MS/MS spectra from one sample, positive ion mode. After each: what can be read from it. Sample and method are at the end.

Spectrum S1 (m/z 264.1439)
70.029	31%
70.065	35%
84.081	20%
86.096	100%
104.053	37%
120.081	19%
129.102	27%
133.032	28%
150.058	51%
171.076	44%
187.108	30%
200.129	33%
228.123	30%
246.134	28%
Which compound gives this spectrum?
Ion C11H22NO6+, likely [M+H]+ of C11H21NO6; structure open. This scan alone may not settle the call. Confidence 0.87. Retention 0.4 min.
Chance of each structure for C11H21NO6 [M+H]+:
- CC(C)CC(NCC(=O)C(O)C(O)CO)C(=O)O (0.16)
- CC(C)CC(NCC1(O)OCC(O)C1O)C(=O)O (in silico) (0.04)
- other (0.80)
Peaks:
- m/z 70.029 C3H4NO+
- m/z 70.065 C4H8N+
- m/z 84.081 C5H10N+
- m/z 86.096 C5H12N+
- m/z 120.081 C8H10N+
- m/z 200.129 C10H18NO3+ (CH2O2 + H2O lost)
- m/z 228.123 C11H18NO4+ (2 H2O lost)
- m/z 246.134 C11H20NO5+ (H2O lost)

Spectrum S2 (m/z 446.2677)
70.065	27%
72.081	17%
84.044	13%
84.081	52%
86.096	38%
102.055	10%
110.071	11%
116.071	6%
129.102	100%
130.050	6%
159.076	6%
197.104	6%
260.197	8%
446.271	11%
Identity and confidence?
Small ions: 159.076 C6H11N2O3+, 130.050 C5H8NO3+, 129.102 C6H13N2O+, 116.071 C5H10NO2+, 110.071 C5H8N3+, 102.055 C4H8NO2+, 86.096 C5H12N+, 84.081 C5H10N+, 84.044 C4H6NO+, 72.081 C4H10N+, 70.065 C4H8N+. Commonly read as 86.096 (leucine or isoleucine immonium), 84.081 (lysine or pipecolate immonium), 70.065 (proline immonium), though other structures fit. Formula: undetermined. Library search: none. Retention 0.5 min.

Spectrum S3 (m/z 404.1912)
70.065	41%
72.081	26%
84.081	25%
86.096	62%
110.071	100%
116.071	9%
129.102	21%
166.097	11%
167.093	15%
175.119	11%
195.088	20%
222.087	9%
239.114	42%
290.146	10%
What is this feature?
[M+H]+ of C19H25N5O5; a weak lead is CC(O)C(NC(=O)C(N)Cc1cnc[nH]1)C(=O)NC(Cc1ccccc1)C(=O)O or something close to it. This scan alone may not settle the call. Confidence 0.63. Retention 0.5 min.
Chance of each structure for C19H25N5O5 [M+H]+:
- CC(O)C(NC(=O)C(N)Cc1cnc[nH]1)C(=O)NC(Cc1ccccc1)C(=O)O (0.63)
- other (0.37)
Peaks:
- m/z 70.065 C4H8N+
- m/z 72.081 C4H10N+
- m/z 84.081 C5H10N+
- m/z 86.096 C5H12N+
- m/z 110.071 C5H8N3+
- m/z 116.071 C5H10NO2+
- m/z 129.102 C6H13N2O+
- m/z 166.097 C8H12N3O+
- m/z 167.093 C7H11N4O+
- m/z 175.119 C6H15N4O2+
- m/z 195.088 C8H11N4O2+
- m/z 222.087 C10H12N3O3+
- m/z 239.114 C10H15N4O3+
- m/z 290.146 C10H20N5O5+

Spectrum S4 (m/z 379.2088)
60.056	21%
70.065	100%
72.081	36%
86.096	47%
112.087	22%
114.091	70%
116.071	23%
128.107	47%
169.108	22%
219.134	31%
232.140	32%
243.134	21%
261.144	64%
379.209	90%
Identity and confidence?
[M+H]+ of C17H26N6O4; a weak lead is Arg-Gly-Phe, NC(N)=NCCCC(N)C(=O)NCC(=O)NC(Cc1ccccc1)C(=O)O or something close to it. Class: Polypeptides. Confidence 0.68. Retention 0.6 min.
Chance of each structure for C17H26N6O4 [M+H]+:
- Arg-Gly-Phe, NC(N)=NCCCC(N)C(=O)NCC(=O)NC(Cc1ccccc1)C(=O)O (0.68)
- Gly-Arg-Phe, NCC(=O)NC(CCCN=C(N)N)C(=O)NC(Cc1ccccc1)C(=O)O (0.03)
- other (0.29)
Peaks:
- m/z 70.065 C4H8N+
- m/z 72.081 C4H10N+
- m/z 86.096 C5H12N+
- m/z 112.087 C5H10N3+
- m/z 114.091 C6H12NO+
- m/z 116.071 C5H10NO2+
- m/z 128.107 C7H14NO+
- m/z 169.108 C7H13N4O+
- m/z 219.134 C9H19N2O4+
- m/z 232.140 C8H18N5O3+
- m/z 243.134 C11H19N2O4+
- m/z 379.209 C17H27N6O4+ precursor

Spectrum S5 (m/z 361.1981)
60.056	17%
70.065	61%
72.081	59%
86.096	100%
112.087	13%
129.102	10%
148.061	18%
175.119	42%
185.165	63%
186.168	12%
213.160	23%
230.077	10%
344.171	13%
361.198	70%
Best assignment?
Ion formula probably C17H25N6O3+. Confidence 0.69. Retention 0.7 min.
Chance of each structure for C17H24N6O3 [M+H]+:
- N=C(N)NCCCC(N)C(=O)NC(Cc1c[nH]c2ccccc12)C(=O)O (0.39)
- tryptophylarginine, NC(N)=NCCCC(NC(=O)C(N)Cc1c[nH]c2ccccc12)C(=O)O (0.03)
- other (0.58)
Peaks:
- m/z 70.065 C4H8N+
- m/z 72.081 C4H10N+
- m/z 86.096 C5H12N+
- m/z 112.087 C5H10N3+
- m/z 129.102 C6H13N2O+
- m/z 175.119 C6H15N4O2+
- m/z 185.165 C10H21N2O+
- m/z 213.160 C11H21N2O2+
- m/z 344.171 C17H22N5O3+ (NH3 lost)
- m/z 361.198 C17H25N6O3+ precursor

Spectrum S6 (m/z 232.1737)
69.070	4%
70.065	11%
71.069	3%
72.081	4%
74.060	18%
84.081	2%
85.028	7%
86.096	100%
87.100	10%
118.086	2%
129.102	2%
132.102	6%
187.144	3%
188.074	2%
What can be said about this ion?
[M+H]+ of C11H22N2O3; a weak lead is ValylIsoleucine, CCC(C)C(NC(=O)C(N)C(C)C)C(=O)O or something close to it. Class: Carboxylic acids and derivatives. The selected precursor is its M+1 isotope peak. Confidence 0.68. Retention 0.7 min.

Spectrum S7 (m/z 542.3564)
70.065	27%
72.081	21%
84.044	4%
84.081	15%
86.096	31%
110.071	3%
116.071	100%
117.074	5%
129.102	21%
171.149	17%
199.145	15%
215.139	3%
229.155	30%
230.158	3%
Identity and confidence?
Small ions: 171.149 C9H19N2O+, 129.102 C6H13N2O+, 116.071 C5H10NO2+, 86.096 C5H12N+, 84.081 C5H10N+, 72.081 C4H10N+, 70.065 C4H8N+. Commonly read as 86.096 (leucine or isoleucine immonium), 84.081 (lysine or pipecolate immonium), 70.065 (proline immonium), though other structures fit. Formula: undetermined. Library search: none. Retention 1.0 min.

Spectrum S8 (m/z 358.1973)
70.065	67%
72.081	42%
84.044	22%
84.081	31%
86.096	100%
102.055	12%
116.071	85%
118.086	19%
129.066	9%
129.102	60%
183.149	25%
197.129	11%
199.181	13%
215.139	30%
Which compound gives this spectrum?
[M+H]+ of C16H27N3O6; a weak lead is Ile-Glu-Pro, CCC(C)C(N)C(=O)NC(CCC(=O)O)C(=O)N1CCCC1C(=O)O or something close to it. Confidence 0.51. Retention 1.4 min.
Peaks:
- m/z 70.065 C4H8N+
- m/z 72.081 C4H10N+
- m/z 84.044 C4H6NO+
- m/z 84.081 C5H10N+
- m/z 86.096 C5H12N+
- m/z 102.055 C4H8NO2+
- m/z 116.071 C5H10NO2+
- m/z 118.086 C5H12NO2+
- m/z 129.066 C5H9N2O2+
- m/z 129.102 C6H13N2O+
- m/z 183.149 C10H19N2O+
- m/z 197.129 C10H17N2O2+
- m/z 199.181 C11H23N2O+
- m/z 215.139 C10H19N2O3+

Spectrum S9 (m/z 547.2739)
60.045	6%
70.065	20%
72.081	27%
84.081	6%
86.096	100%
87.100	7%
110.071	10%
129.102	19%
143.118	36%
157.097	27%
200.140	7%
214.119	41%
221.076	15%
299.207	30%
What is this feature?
Small ions: 157.097 C7H13N2O2+, 143.118 C7H15N2O+, 129.102 C6H13N2O+, 110.071 C5H8N3+, 86.096 C5H12N+, 84.081 C5H10N+, 72.081 C4H10N+, 70.065 C4H8N+, 60.045 C2H6NO+. Commonly read as 86.096 (leucine or isoleucine immonium), 70.065 (proline immonium), though other structures fit. Tentative formulas, best first: C20H44N4O11P+ 0.16. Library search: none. Retention 1.4 min.

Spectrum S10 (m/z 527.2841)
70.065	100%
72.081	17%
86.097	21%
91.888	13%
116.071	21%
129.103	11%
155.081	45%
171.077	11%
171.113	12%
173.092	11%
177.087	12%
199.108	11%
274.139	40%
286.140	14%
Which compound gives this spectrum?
Small ions: 173.092 C7H13N2O3+, 171.113 C8H15N2O2+, 171.077 C7H11N2O3+, 155.081 C7H11N2O2+, 129.103 C6H13N2O+, 116.071 C5H10NO2+, 86.097 C5H12N+, 72.081 C4H10N+, 70.065 C4H8N+. Commonly read as 86.097 (leucine or isoleucine immonium), 70.065 (proline immonium), though other structures fit. Formula: undetermined. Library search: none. Retention 1.5 min.

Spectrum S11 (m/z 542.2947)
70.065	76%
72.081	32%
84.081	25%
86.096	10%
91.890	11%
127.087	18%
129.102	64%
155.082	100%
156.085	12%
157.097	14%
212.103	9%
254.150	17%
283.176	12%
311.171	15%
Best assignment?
Ion C23H40N7O8+, likely [M+H]+ of C23H39N7O8; structure open. This scan alone may not settle the call. Confidence 0.72. Retention 1.5 min.
Peaks:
- m/z 70.065 C4H8N+
- m/z 72.081 C4H10N+
- m/z 84.081 C5H10N+
- m/z 86.096 C5H12N+
- m/z 127.087 C6H11N2O+
- m/z 129.102 C6H13N2O+
- m/z 155.082 C7H11N2O2+
- m/z 157.097 C7H13N2O2+
- m/z 212.103 C9H14N3O3+
- m/z 254.150 C12H20N3O3+

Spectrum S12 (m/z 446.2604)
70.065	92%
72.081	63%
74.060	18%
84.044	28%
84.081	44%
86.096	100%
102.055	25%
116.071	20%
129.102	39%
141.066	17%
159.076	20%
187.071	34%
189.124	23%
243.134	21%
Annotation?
Small ions: 159.076 C6H11N2O3+, 141.066 C6H9N2O2+, 129.102 C6H13N2O+, 116.071 C5H10NO2+, 102.055 C4H8NO2+, 86.096 C5H12N+, 84.081 C5H10N+, 84.044 C4H6NO+, 74.060 C3H8NO+, 72.081 C4H10N+, 70.065 C4H8N+. Commonly read as 86.096 (leucine or isoleucine immonium), 84.081 (lysine or pipecolate immonium), 84.044 (glutamate or glutamine fragment), though other structures fit. Tentative formulas, best first: C19H36N5O7+ 0.28. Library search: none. Retention 1.5 min.

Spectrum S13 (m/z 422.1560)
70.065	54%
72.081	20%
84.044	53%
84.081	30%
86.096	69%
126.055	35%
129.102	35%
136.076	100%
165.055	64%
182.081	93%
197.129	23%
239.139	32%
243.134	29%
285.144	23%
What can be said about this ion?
Ion C19H24N3O8+, likely [M+H]+ of C19H23N3O8; structure open. Confidence 0.73. Retention 1.8 min.
Peaks:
- m/z 70.065 C4H8N+
- m/z 72.081 C4H10N+
- m/z 84.044 C4H6NO+
- m/z 84.081 C5H10N+
- m/z 86.096 C5H12N+
- m/z 126.055 C6H8NO2+
- m/z 129.102 C6H13N2O+
- m/z 136.076 C8H10NO+
- m/z 165.055 C9H9O3+
- m/z 182.081 C9H12NO3+
- m/z 197.129 C10H17N2O2+
- m/z 239.139 C12H19N2O3+
- m/z 243.134 C11H19N2O4+
- m/z 285.144 C13H21N2O5+

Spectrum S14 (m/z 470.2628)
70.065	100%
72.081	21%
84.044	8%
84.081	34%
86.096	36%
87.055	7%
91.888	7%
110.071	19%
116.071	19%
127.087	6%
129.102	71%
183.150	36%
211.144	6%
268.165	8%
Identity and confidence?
Ion C21H36N5O7+, likely [M+H]+ of C21H35N5O7; structure open. Confidence 0.81. Retention 1.8 min.
Peaks:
- m/z 70.065 C4H8N+
- m/z 72.081 C4H10N+
- m/z 84.044 C4H6NO+
- m/z 84.081 C5H10N+
- m/z 86.096 C5H12N+
- m/z 87.055 C3H7N2O+
- m/z 110.071 C5H8N3+
- m/z 116.071 C5H10NO2+
- m/z 127.087 C6H11N2O+
- m/z 129.102 C6H13N2O+
- m/z 183.150 C10H19N2O+
- m/z 211.144 C11H19N2O2+
- m/z 268.165 C13H22N3O3+

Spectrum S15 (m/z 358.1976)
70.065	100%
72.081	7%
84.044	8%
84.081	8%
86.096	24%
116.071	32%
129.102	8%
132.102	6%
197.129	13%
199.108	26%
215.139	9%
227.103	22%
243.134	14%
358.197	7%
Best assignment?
[M+H]+ of C16H27N3O6; a weak lead is Ile-Glu-Pro, CCC(C)C(N)C(=O)NC(CCC(=O)O)C(=O)N1CCCC1C(=O)O or something close to it. Confidence 0.51. Retention 2.0 min.
Chance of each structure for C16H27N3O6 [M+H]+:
- Glu-Leu-Pro, CC(C)CC(NC(=O)C(N)CCC(=O)O)C(=O)N1CCCC1C(=O)O (0.09)
- Ile-Glu-Pro, CCC(C)C(N)C(=O)NC(CCC(=O)O)C(=O)N1CCCC1C(=O)O (0.05)
- Leu-Glu-Pro, CC(C)CC(N)C(=O)NC(CCC(=O)O)C(=O)N1CCCC1C(=O)O (0.04)
- Glu-Ile-Pro, CCC(C)C(NC(=O)C(N)CCC(=O)O)C(=O)N1CCCC1C(=O)O (0.03)
- other (0.79)
Peaks:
- m/z 70.065 C4H8N+
- m/z 72.081 C4H10N+
- m/z 84.044 C4H6NO+
- m/z 84.081 C5H10N+
- m/z 86.096 C5H12N+
- m/z 116.071 C5H10NO2+
- m/z 129.102 C6H13N2O+
- m/z 132.102 C6H14NO2+
- m/z 197.129 C10H17N2O2+
- m/z 199.108 C9H15N2O3+
- m/z 215.139 C10H19N2O3+
- m/z 227.103 C10H15N2O4+
- m/z 243.134 C11H19N2O4+
- m/z 358.197 C16H28N3O6+ precursor

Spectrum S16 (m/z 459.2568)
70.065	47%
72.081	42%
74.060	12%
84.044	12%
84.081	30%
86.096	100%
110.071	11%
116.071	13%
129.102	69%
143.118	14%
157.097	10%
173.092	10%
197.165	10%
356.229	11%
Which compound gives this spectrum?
Small ions: 173.092 C7H13N2O3+, 157.097 C7H13N2O2+, 143.118 C7H15N2O+, 129.102 C6H13N2O+, 116.071 C5H10NO2+, 110.071 C5H8N3+, 86.096 C5H12N+, 84.081 C5H10N+, 84.044 C4H6NO+, 74.060 C3H8NO+, 72.081 C4H10N+, 70.065 C4H8N+. Commonly read as 86.096 (leucine or isoleucine immonium), 84.081 (lysine or pipecolate immonium), 70.065 (proline immonium), though other structures fit. Tentative formulas, best first: C19H35N6O7+ 0.14. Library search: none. Retention 2.1 min.

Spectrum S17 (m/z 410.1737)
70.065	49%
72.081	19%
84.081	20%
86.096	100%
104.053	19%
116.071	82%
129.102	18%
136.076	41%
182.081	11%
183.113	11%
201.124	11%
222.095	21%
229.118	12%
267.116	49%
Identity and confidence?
Small ions: 136.076 C8H10NO+, 129.102 C6H13N2O+, 116.071 C5H10NO2+, 86.096 C5H12N+, 84.081 C5H10N+, 72.081 C4H10N+, 70.065 C4H8N+. Commonly read as 136.076 (tyrosine immonium), 86.096 (leucine or isoleucine immonium), 84.081 (lysine or pipecolate immonium), though other structures fit. Tentative formulas, best first: C19H28N3O5S+ 0.21. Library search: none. Retention 2.1 min.

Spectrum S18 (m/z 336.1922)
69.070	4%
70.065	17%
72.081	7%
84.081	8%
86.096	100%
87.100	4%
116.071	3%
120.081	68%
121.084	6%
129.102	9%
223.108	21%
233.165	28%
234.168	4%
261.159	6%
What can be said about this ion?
[M+H]+ of C17H25N3O4; a weak lead is Leu-Phe-Gly, CC(C)CC(N)C(=O)NC(Cc1ccccc1)C(=O)NCC(=O)O or something close to it. Class: Polypeptides. Confidence 0.52. Retention 2.2 min.
Chance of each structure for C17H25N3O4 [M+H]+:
- Leu-Phe-Gly, CC(C)CC(N)C(=O)NC(Cc1ccccc1)C(=O)NCC(=O)O (0.38)
- Ile-Phe-Gly, CCC(C)C(N)C(=O)NC(Cc1ccccc1)C(=O)NCC(=O)O (0.07)
- other (0.55)
Peaks:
- m/z 69.070 C5H9+
- m/z 70.065 C4H8N+
- m/z 72.081 C4H10N+
- m/z 84.081 C5H10N+
- m/z 86.096 C5H12N+
- m/z 120.081 C8H10N+
- m/z 129.102 C6H13N2O+
- m/z 223.108 C11H15N2O3+
- m/z 233.165 C14H21N2O+
- m/z 261.159 C15H21N2O2+ (C2H5NO2 lost)

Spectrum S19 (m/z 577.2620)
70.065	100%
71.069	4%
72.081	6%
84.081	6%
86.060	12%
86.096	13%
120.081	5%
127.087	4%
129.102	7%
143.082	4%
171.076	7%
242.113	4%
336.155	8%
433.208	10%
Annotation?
Small ions: 171.076 C7H11N2O3+, 129.102 C6H13N2O+, 120.081 C8H10N+, 86.096 C5H12N+, 86.060 C4H8NO+, 84.081 C5H10N+, 72.081 C4H10N+, 70.065 C4H8N+. Commonly read as 70.065 (proline immonium), though other structures fit. Tentative formulas, best first: C26H37N6O9+ 0.14. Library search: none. Retention 2.4 min.

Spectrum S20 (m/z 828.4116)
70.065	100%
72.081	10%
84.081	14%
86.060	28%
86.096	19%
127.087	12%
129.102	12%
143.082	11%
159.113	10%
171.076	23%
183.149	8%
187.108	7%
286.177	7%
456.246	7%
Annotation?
Small ions: 171.076 C7H11N2O3+, 159.113 C7H15N2O2+, 143.082 C6H11N2O2+, 129.102 C6H13N2O+, 127.087 C6H11N2O+, 86.096 C5H12N+, 86.060 C4H8NO+, 84.081 C5H10N+, 72.081 C4H10N+, 70.065 C4H8N+. Commonly read as 86.096 (leucine or isoleucine immonium), 70.065 (proline immonium), though other structures fit. Formula: undetermined. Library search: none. Retention 2.4 min.

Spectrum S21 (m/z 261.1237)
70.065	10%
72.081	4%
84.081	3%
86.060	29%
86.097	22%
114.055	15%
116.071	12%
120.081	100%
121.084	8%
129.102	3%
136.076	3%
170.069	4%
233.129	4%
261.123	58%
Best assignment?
Likely cyclo(Phe-4-Hyp), O=C1C(Cc2ccccc2)N=C(O)C2CC(O)CN12 (C14H16N2O3, [M+H]+). Class: Carboxylic acids and derivatives. Confidence 0.70. Retention 2.4 min.
Chance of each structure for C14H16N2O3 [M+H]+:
- cyclo(Phe-4-Hyp), O=C1C(Cc2ccccc2)N=C(O)C2CC(O)CN12 (0.70)
- cyclo(-L-Phe-D-6-Hyp), O=C1C(Cc2ccccc2)N=C(O)C2(O)CCCN12 (0.10)
- other (0.20)
Peaks:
- m/z 70.065 C4H8N+ pyrrolinium (proline/pyrrolidine immonium)
- m/z 86.060 C4H8NO+
- m/z 86.097 C5H12N+
- m/z 114.055 C5H8NO2+
- m/z 116.071 C5H10NO2+
- m/z 120.081 C8H10N+ phenylalanine immonium
- m/z 233.129 C13H17N2O2+ (CO lost)
- m/z 261.123 C14H17N2O3+ precursor

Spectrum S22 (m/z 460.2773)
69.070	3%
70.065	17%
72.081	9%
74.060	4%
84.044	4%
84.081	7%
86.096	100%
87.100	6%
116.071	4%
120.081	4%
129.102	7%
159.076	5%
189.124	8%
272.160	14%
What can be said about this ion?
Ion formula probably C20H38N5O7+. Confidence 0.81. Retention 2.5 min.
Peaks:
- m/z 70.065 C4H8N+
- m/z 72.081 C4H10N+
- m/z 84.081 C5H10N+
- m/z 86.096 C5H12N+
- m/z 116.071 C5H10NO2+
- m/z 129.102 C6H13N2O+
- m/z 159.076 C6H11N2O3+
- m/z 189.124 C8H17N2O3+
- m/z 272.160 C12H22N3O4+

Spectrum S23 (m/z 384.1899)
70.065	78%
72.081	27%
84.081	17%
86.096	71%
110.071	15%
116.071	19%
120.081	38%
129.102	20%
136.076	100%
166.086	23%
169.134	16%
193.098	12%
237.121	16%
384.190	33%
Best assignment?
Small ions: 169.134 C9H17N2O+, 136.076 C8H10NO+, 129.102 C6H13N2O+, 120.081 C8H10N+, 116.071 C5H10NO2+, 110.071 C5H8N3+, 86.096 C5H12N+, 84.081 C5H10N+, 72.081 C4H10N+, 70.065 C4H8N+. Commonly read as 136.076 (tyrosine immonium), 120.081 (phenylalanine immonium), 86.096 (leucine or isoleucine immonium), though other structures fit. Formula: undetermined. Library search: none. Retention 2.6 min.

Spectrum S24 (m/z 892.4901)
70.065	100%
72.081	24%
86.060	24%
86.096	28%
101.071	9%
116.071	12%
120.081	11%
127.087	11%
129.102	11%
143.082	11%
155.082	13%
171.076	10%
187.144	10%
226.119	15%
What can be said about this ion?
Small ions: 171.076 C7H11N2O3+, 155.082 C7H11N2O2+, 143.082 C6H11N2O2+, 129.102 C6H13N2O+, 127.087 C6H11N2O+, 120.081 C8H10N+, 116.071 C5H10NO2+, 101.071 C4H9N2O+, 86.096 C5H12N+, 86.060 C4H8NO+, 72.081 C4H10N+, 70.065 C4H8N+. Commonly read as 86.096 (leucine or isoleucine immonium), 70.065 (proline immonium), though other structures fit. Formula: undetermined. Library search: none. Retention 2.6 min.

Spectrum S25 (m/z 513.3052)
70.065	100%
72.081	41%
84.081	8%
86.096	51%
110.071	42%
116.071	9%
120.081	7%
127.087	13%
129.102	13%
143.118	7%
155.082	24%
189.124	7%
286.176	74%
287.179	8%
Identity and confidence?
Ion formula probably C23H41N6O7+. This ion alone may not settle the call. Confidence 0.73. Retention 2.7 min.
Peaks:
- m/z 70.065 C4H8N+
- m/z 72.081 C4H10N+
- m/z 84.081 C5H10N+
- m/z 86.096 C5H12N+
- m/z 110.071 C5H8N3+
- m/z 116.071 C5H10NO2+
- m/z 120.081 C8H10N+
- m/z 127.087 C6H11N2O+
- m/z 129.102 C6H13N2O+
- m/z 143.118 C7H15N2O+
- m/z 155.082 C7H11N2O2+
- m/z 189.124 C8H17N2O3+
- m/z 286.176 C13H24N3O4+

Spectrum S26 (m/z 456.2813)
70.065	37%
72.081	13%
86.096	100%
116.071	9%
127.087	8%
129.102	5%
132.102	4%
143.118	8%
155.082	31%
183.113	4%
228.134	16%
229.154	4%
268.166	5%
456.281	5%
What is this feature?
Ion C21H38N5O6+, likely [M+H]+ of C21H37N5O6; structure open. Confidence 0.80. Retention 2.7 min.
Peaks:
- m/z 70.065 C4H8N+
- m/z 72.081 C4H10N+
- m/z 86.096 C5H12N+
- m/z 116.071 C5H10NO2+
- m/z 127.087 C6H11N2O+
- m/z 129.102 C6H13N2O+
- m/z 132.102 C6H14NO2+
- m/z 143.118 C7H15N2O+
- m/z 155.082 C7H11N2O2+
- m/z 183.113 C9H15N2O2+
- m/z 228.134 C10H18N3O3+
- m/z 229.154 C11H21N2O3+
- m/z 268.166 C13H22N3O3+
- m/z 456.281 C21H38N5O6+ precursor

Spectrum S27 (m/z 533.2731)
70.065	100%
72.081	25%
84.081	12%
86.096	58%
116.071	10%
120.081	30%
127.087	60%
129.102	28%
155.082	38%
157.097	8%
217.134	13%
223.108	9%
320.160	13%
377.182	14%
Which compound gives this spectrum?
Ion C25H37N6O7+, likely [M+H]+ of C25H36N6O7; structure open. Confidence 0.82. Retention 2.8 min.
Peaks:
- m/z 70.065 C4H8N+
- m/z 72.081 C4H10N+
- m/z 84.081 C5H10N+
- m/z 86.096 C5H12N+
- m/z 116.071 C5H10NO2+
- m/z 120.081 C8H10N+
- m/z 127.087 C6H11N2O+
- m/z 129.102 C6H13N2O+
- m/z 155.082 C7H11N2O2+
- m/z 157.097 C7H13N2O2+
- m/z 217.134 C13H17N2O+
- m/z 223.108 C11H15N2O3+
- m/z 320.160 C16H22N3O4+
- m/z 377.182 C18H25N4O5+

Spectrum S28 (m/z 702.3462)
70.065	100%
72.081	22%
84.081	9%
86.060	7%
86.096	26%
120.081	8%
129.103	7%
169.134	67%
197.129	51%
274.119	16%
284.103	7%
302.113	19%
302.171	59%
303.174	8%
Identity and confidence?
Ion C33H48N7O10+, likely [M+H]+ of C33H47N7O10; structure open. Confidence 0.80. Retention 2.9 min.
Chance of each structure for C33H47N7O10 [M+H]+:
- CC(C)C(NC(=O)C1CCCN1C(=O)C(NC(=O)C(Cc1c[nH]c2ccccc12)NC(=O)C(N)CC(=O)O)C(C)C)C(=O)NC(CO)C(=O)O (in silico) (0.10)
- other (0.90)
Peaks:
- m/z 70.065 C4H8N+
- m/z 72.081 C4H10N+
- m/z 84.081 C5H10N+
- m/z 86.060 C4H8NO+
- m/z 86.096 C5H12N+
- m/z 120.081 C8H10N+
- m/z 129.103 C6H13N2O+
- m/z 169.134 C9H17N2O+
- m/z 197.129 C10H17N2O2+
- m/z 274.119 C14H16N3O3+
- m/z 284.103 C15H14N3O3+
- m/z 302.113 C15H16N3O4+
- m/z 302.171 C13H24N3O5+

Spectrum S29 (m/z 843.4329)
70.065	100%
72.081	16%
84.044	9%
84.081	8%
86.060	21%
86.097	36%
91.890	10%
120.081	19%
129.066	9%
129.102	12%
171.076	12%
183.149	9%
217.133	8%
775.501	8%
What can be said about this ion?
Small ions: 171.076 C7H11N2O3+, 129.102 C6H13N2O+, 129.066 C5H9N2O2+, 120.081 C8H10N+, 86.097 C5H12N+, 86.060 C4H8NO+, 84.081 C5H10N+, 84.044 C4H6NO+, 72.081 C4H10N+, 70.065 C4H8N+. Commonly read as 120.081 (phenylalanine immonium), 86.097 (leucine or isoleucine immonium), 70.065 (proline immonium), though other structures fit. Formula: undetermined. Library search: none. Retention 2.9 min.

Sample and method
Species: Bacteroides vulgatus
Instrument: Q Exactive
Preparation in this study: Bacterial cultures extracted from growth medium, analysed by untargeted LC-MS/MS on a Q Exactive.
Sample metadata: treatment: bile acids added; material: bacterial culture; strain: G000012825 | Phocaeicola vulgatus ATCC 8482; time: 72 h
Study: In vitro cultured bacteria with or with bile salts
Tags: Bile acids, Mono-culture
MassIVE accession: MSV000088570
